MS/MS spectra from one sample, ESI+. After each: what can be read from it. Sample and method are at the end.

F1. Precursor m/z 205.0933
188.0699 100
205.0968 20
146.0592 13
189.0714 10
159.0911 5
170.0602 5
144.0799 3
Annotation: [M+H]+ of C11H12N2O2, probably Tryptophan, NC(Cc1c[nH]c2ccccc12)C(=O)O. Likely class: Indoles and derivatives. Estimated probability 0.84. RT 102 s.
Chance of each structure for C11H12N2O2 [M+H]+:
  Tryptophan, NC(Cc1c[nH]c2ccccc12)C(=O)O (84%)
  none of these (16%)
Peaks:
  m/z 205.0968 C11H13N2O2+ (precursor)
  m/z 188.0699 C11H10NO2+
  m/z 170.0602 C11H8NO+
  m/z 159.0911 C10H11N2+ tryptophan immonium
  m/z 146.0592 C9H8NO+

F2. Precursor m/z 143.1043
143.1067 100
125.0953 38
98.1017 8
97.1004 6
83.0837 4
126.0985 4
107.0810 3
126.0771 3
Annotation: C8H15O2+; most likely C8H14O2 as [M+H]+. No structure assigned. This scan alone may not settle the call. Estimated probability 0.85. RT 106 s.
Chance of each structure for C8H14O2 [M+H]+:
  gamma-Octanolactone, CCCCC1CCC(=O)O1 (8%)
  3,6-Octanedione, CCC(=O)CCC(=O)CC (3%)
  6-methylheptane-2,5-dione, CC(=O)CCC(=O)C(C)C (3%)
  3-methylheptane-2,6-dione, CC(=O)CCC(C)C(C)=O (3%)
  2,5-Octanedione, CCCC(=O)CCC(C)=O (3%)
  none of these (80%)
Peaks:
  m/z 143.1067 C8H15O2+ (precursor)
  m/z 125.0953 C8H13O+
  m/z 97.1004 C7H13+

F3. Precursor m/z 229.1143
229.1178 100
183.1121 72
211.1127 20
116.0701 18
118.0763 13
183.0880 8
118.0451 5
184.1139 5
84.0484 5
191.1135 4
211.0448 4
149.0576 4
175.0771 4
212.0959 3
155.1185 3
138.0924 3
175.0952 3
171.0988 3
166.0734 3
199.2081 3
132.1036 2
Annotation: Mass differences fit CH2O2 to 183.1121. Small ions: 116.0701 C5H10NO2+. Formula candidates: C10H17N2O4+ (score 0.41, explains 57%). RT 111 s.

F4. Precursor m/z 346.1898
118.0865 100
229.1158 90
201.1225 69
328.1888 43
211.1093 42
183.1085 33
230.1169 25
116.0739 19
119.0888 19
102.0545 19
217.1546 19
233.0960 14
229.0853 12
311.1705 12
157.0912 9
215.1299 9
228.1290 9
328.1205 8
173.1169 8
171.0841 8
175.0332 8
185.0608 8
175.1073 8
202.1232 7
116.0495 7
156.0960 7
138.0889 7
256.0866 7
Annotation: Small ions: 118.0865 C5H12NO2+, 102.0545 C4H8NO2+. RT 114 s.

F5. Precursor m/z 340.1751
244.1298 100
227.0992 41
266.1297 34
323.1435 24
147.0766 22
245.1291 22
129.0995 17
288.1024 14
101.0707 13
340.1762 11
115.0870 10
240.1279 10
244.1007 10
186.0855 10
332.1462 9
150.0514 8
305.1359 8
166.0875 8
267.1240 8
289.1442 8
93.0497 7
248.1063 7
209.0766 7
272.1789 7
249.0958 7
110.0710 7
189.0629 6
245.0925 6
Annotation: Small ions: 115.0870 C5H11N2O+, 101.0707 C4H9N2O+. RT 124 s.

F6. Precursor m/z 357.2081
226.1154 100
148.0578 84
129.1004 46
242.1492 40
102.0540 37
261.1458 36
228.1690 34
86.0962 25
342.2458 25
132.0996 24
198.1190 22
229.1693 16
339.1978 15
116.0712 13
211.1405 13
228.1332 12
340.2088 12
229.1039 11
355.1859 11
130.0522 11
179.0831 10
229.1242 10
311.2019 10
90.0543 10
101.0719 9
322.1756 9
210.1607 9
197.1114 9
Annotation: Mass differences fit C5H7NO3 to 228.1690. Small ions: 116.0712 C5H10NO2+, 102.0540 C4H8NO2+, 101.0719 C4H9N2O+, 90.0543 C3H8NO2+, 86.0962 C5H12N+. RT 148 s.

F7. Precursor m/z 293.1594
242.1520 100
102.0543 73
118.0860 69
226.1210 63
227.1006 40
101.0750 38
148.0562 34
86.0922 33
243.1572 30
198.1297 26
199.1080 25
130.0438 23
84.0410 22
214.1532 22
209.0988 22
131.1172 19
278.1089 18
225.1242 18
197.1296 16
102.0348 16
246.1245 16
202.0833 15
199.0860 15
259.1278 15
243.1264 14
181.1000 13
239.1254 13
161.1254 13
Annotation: Small ions: 118.0860 C5H12NO2+, 102.0543 C4H8NO2+, 102.0348 C7H4N+. RT 156 s.

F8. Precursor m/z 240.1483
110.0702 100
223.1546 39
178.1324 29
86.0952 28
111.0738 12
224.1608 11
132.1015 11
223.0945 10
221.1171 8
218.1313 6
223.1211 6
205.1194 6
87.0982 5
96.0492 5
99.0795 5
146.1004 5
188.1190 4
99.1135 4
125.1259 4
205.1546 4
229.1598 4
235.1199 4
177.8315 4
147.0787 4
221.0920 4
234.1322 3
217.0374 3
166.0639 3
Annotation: Tentative composition C15H18N3+. Estimated probability 0.66. RT 160 s.
Peaks:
  m/z 188.1190 C11H14N3+
  m/z 110.0702 C5H8N3+
  m/z 86.0952 C5H12N+

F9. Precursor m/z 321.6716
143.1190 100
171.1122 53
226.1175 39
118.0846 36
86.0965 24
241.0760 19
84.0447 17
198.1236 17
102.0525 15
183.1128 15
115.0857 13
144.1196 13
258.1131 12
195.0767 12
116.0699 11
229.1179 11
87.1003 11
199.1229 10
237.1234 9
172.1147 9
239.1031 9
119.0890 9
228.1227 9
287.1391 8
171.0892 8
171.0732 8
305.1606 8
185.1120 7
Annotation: Small ions: 116.0699 C5H10NO2+, 115.0857 C5H11N2O+, 86.0965 C5H12N+, 84.0447 C4H6NO+. RT 164 s.

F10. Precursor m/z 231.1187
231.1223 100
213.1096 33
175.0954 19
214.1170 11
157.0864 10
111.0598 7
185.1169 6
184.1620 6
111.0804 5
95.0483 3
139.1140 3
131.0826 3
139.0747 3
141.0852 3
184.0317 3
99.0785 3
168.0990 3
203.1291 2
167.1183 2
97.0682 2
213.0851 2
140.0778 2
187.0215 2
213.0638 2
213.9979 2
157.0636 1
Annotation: Mass differences fit H2O to 213.1096, CH2O2 to 185.1169. Formula candidates: C9H20NaO5+ (score 0.12, explains 58%). RT 168 s.

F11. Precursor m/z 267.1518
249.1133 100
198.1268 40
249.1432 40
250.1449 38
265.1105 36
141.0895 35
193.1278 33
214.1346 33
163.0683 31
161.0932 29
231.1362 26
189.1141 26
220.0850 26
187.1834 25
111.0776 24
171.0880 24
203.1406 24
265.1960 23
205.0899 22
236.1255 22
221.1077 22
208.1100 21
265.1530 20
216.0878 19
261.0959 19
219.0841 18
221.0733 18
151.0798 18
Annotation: Tentative composition C13H24NaO4+. This scan alone may not settle the call. RT 178 s.

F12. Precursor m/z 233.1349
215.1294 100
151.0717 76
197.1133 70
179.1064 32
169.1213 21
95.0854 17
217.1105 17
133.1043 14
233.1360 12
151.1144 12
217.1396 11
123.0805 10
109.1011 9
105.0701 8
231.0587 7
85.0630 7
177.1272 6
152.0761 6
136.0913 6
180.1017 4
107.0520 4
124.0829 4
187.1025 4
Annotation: Mass differences fit 3 H2O to 179.1064, CH2O2 + H2O to 169.1213. RT 192 s.

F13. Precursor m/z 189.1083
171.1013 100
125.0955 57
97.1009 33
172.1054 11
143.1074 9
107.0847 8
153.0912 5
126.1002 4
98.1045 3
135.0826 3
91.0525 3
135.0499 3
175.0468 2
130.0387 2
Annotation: [M+H]+ of C9H16O4; best candidate, uncertain: Azelaic acid, O=C(O)CCCCCCCC(=O)O. Likely class: Fatty Acyls. Estimated probability 0.69. RT 195 s.
Chance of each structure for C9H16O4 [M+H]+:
  Azelaic acid, O=C(O)CCCCCCCC(=O)O (69%)
  none of these (31%)
Peaks:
  m/z 171.1013 C9H15O3+
  m/z 153.0912 C9H13O2+
  m/z 143.1074 C8H15O2+
  m/z 125.0955 C8H13O+
  m/z 107.0847 C8H11+
  m/z 97.1009 C7H13+

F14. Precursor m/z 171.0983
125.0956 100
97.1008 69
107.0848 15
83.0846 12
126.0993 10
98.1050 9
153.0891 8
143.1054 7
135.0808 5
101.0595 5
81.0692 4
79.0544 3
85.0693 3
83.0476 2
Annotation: Mass differences fit CH2O2 + H2O to 107.0848. Formula candidates: C7H16NaO3+ (score 0.12, explains 64%). RT 195 s.

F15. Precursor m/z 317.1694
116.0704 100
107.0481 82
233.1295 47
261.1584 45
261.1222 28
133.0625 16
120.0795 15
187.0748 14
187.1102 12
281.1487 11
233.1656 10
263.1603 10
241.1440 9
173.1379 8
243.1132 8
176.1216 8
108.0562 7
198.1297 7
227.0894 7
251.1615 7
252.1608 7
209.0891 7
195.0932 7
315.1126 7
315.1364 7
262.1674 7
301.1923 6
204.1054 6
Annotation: Small ions: 116.0704 C5H10NO2+. Formula candidates: C14H25N2O6+ (score 0.22, explains 90%). RT 200 s.

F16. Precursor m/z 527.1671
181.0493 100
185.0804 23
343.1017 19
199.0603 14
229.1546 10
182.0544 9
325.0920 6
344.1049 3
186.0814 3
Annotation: [M+H]+ of C24H30O13; a weak lead is COc1cc(C(=O)OCC2OC(Oc3cc(OC)c(OC)c(OC)c3)C(O)C(O)C2O)cc(OC)c1O or something close to it. Likely class: Tannins. Estimated probability 0.53. RT 207 s.
Chance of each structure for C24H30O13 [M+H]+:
  COc1cc(C(=O)OCC2OC(Oc3cc(OC)c(OC)c(OC)c3)C(O)C(O)C2O)cc(OC)c1O (12%)
  COc1cc(OC)c(OC2OC(COC(=O)c3cc(OC)c(O)c(OC)c3)C(O)C(O)C2O)c(OC)c1 (in silico) (4%)
  none of these (84%)
Peaks:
  m/z 343.1017 C15H19O9+
  m/z 325.0920 C15H17O8+
  m/z 199.0603 C9H11O5+
  m/z 185.0804 C9H13O4+
  m/z 181.0493 C9H9O4+

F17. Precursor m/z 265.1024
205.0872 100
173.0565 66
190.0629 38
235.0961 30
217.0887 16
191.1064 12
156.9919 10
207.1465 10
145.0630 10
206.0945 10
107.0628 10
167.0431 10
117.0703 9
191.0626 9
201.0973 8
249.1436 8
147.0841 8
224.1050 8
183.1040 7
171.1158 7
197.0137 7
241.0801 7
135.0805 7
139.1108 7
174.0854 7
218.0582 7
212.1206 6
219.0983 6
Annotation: Tentative composition C12H18NaO5+. Estimated probability 0.56. RT 229 s.
Peaks:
  m/z 235.0961 C11H16NaO4+
  m/z 219.0983 C11H16NaO3+
  m/z 205.0872 C12H13O3+
  m/z 173.0565 C9H10NaO2+
  m/z 145.0630 C8H10NaO+
  m/z 135.0805 C9H11O+
  m/z 117.0703 C9H9+

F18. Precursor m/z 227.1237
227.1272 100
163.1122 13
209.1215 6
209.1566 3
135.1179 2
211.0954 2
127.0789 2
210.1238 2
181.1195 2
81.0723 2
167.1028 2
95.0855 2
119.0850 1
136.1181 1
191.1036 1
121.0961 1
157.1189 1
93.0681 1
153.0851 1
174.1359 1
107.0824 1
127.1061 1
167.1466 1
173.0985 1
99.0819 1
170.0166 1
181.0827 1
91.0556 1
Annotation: Mass differences fit 2 H2O to 191.1036, CH2O2 to 181.1195. Small ions: 135.1179 C10H15+, 121.0961 C4H13N2O2+, 99.0819 C6H11O+. RT 230 s.

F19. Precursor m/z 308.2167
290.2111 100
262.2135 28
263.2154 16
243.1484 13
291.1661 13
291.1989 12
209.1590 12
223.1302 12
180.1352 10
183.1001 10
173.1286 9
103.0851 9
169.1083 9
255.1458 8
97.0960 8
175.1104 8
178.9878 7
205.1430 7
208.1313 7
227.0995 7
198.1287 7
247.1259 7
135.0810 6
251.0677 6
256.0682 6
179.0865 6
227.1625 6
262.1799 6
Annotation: Mass differences fit H2O to 290.2111, CH2O2 to 262.2135. Formula candidates: C18H30NO3+ (score 0.15, explains 27%). RT 232 s.

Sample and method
Organism: Mus musculus
Acquired on: maXis
Preparation in this study: Mouse samples and SA113 culture extracts (EtOAc/CHCl3 or MeOH) analysed by LC-MS on a maXis qTOF instrument.
Study design: Mice with atopic dermatitis model samples grouped G1 to G4 were analysed by LC-MS, alongside cultures of Staphylococcus aureus SA113 extracted with different solvents. Blanks and a standard mix were run for quality control.
This injection: group: G1
Study: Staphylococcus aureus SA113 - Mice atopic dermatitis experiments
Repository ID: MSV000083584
